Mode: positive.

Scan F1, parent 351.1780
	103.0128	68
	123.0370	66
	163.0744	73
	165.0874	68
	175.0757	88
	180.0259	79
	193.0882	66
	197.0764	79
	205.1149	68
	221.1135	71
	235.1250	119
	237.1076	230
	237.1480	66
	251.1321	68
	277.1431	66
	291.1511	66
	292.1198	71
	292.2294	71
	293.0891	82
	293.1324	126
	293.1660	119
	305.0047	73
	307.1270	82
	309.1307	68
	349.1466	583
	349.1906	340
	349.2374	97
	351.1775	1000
Precursor loses C3H6 to 309.1307. Ion formula probably C17H28NaO6+. The call may need more than this one scan. RT = 13.6 min

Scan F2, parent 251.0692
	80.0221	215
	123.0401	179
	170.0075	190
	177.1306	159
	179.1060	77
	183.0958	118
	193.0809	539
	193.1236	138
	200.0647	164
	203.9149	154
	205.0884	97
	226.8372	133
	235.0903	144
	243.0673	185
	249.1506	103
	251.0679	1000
Ion formula probably C14H12NaO3+. Another ion of the same compound would help confirm this. RT = 13.6 min

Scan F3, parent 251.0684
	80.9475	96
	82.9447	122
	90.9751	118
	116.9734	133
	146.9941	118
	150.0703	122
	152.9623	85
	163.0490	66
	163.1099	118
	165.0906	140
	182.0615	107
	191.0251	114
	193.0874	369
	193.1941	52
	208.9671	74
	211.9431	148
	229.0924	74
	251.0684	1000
Ion formula probably C14H12NaO3+. Another ion of the same compound would help confirm this. RT = 13.6 min

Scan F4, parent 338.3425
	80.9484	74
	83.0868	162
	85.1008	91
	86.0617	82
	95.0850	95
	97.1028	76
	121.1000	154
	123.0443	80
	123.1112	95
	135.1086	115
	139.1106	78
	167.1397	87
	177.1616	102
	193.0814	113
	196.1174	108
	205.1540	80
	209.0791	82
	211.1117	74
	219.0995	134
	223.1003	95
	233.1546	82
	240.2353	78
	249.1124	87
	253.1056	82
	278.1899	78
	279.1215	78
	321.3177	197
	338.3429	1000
Ion formula probably C22H44NO+. This scan alone may not settle the call. RT = 13.6 min

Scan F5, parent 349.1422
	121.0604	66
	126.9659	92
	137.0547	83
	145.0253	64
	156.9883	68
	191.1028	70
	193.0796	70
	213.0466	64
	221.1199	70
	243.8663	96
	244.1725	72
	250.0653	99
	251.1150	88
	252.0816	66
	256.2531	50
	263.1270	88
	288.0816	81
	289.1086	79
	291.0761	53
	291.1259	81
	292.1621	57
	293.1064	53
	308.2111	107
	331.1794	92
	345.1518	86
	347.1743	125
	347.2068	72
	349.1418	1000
Ion formula probably C20H22NaO4+. Another ion of the same compound would help confirm this. RT = 13.6 min

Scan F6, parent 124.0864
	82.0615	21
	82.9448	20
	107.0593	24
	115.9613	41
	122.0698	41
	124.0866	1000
Precursor loses NH3 to 107.0593. Ion formula C6H10N3+; adduct and structure open. This scan alone may not settle the call. RT = 13.6 min

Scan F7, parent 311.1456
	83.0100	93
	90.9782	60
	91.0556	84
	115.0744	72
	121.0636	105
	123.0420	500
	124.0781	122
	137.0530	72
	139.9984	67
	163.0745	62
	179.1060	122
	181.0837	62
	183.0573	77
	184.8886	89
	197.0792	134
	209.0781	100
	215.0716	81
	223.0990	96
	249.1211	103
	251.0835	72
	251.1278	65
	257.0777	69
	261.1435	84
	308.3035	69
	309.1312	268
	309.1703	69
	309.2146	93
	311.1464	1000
Ion formula probably C14H24NaO6+. This scan alone may not settle the call. RT = 13.7 min

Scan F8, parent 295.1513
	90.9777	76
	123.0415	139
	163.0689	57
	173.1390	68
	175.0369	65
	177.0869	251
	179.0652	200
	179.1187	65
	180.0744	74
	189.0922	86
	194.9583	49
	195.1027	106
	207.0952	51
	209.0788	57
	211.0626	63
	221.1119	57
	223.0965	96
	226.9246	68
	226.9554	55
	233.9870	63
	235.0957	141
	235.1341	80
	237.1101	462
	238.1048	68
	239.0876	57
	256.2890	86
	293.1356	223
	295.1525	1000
Precursor loses C4H8 to 239.0876. Ion formula probably C14H24NaO5+. This scan alone may not settle the call. RT = 13.7 min

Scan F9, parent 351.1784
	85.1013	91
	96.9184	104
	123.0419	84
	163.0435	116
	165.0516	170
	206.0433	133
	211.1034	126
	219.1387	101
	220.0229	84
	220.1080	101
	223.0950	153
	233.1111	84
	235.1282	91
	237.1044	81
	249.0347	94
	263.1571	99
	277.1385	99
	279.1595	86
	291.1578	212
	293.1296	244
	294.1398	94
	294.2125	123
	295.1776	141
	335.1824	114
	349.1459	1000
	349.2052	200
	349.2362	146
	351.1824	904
Precursor loses C2H4O2 to 291.1578. By mass alone: 85.1013 C6H13+. Formula: undetermined. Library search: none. RT = 13.7 min

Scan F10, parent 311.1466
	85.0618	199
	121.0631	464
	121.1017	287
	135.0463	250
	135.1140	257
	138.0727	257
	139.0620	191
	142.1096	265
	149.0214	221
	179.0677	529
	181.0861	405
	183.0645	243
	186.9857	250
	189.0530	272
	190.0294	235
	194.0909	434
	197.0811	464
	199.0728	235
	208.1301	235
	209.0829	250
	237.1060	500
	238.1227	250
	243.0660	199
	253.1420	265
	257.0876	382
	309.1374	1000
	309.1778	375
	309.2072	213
Precursor loses C6H8O6 to 135.1140. By mass alone: 121.1017 C9H13+. Formula: undetermined. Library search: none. RT = 13.7 min

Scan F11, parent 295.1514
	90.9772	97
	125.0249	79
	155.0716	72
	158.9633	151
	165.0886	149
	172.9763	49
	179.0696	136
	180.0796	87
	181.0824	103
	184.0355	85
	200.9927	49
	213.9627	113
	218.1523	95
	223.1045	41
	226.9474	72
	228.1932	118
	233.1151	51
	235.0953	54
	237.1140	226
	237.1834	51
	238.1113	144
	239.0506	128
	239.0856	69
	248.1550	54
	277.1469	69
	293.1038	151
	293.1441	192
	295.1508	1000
Ion formula probably C14H24NaO5+. This scan alone may not settle the call. RT = 13.7 min

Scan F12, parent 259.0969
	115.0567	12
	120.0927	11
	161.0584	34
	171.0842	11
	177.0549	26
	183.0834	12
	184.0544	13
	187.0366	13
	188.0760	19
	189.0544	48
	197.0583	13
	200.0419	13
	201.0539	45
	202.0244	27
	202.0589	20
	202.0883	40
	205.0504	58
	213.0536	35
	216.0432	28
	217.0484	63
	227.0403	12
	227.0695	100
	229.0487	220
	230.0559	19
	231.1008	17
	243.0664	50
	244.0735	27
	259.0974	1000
Precursor loses CH4O to 227.0695. Peaks explained: 229.0487 C13H9O4+, 227.0695 C14H11O3+. Ion C15H15O4+, likely [M+H]+ of C15H14O4; structure open. RT = 13.7 min.
Candidates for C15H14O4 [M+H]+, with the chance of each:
- Xanthoxyletin, COc1c2c(cc3oc(=O)ccc13)OC(C)(C)C=C2, p=24%
- 5-Methoxyseselin, COc1cc2c(c3oc(=O)ccc13)C=CC(C)(C)O2, p=7%
- other, p=69%

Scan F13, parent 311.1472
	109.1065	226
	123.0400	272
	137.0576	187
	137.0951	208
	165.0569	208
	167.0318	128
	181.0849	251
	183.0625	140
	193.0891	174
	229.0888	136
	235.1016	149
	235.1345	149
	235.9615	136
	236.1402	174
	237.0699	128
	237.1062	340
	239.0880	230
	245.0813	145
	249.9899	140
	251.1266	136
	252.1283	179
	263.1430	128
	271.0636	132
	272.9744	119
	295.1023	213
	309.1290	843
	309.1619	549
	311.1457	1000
Precursor loses C2H4O2 to 251.1266. Ion formula probably C14H24NaO6+. This scan alone may not settle the call. RT = 13.7 min

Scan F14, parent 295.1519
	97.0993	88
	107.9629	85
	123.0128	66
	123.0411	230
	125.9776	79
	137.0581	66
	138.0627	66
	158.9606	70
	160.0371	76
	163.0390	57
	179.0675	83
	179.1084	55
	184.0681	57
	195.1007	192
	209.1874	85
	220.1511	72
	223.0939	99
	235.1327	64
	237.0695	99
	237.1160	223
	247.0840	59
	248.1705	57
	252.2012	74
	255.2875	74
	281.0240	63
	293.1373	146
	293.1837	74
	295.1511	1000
Ion formula probably C14H24NaO5+. This scan alone may not settle the call. RT = 13.8 min

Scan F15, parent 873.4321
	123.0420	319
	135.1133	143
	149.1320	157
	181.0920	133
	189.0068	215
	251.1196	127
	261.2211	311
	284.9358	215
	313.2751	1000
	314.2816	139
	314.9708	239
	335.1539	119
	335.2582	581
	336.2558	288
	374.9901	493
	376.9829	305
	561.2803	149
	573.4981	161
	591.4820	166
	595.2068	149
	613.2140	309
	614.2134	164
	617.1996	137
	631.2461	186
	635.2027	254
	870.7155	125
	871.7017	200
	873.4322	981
By mass alone: 149.1320 C11H17+, 135.1133 C5H15N2O2+. Formula: undetermined. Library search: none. RT = 13.8 min

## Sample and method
Organism: Citrus sinensis
MS platform: maXis 4G
Preparation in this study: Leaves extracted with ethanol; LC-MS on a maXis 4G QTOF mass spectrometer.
Method: maXis 4G LC-MS
Material: leaf
Extract: ethanol
Study: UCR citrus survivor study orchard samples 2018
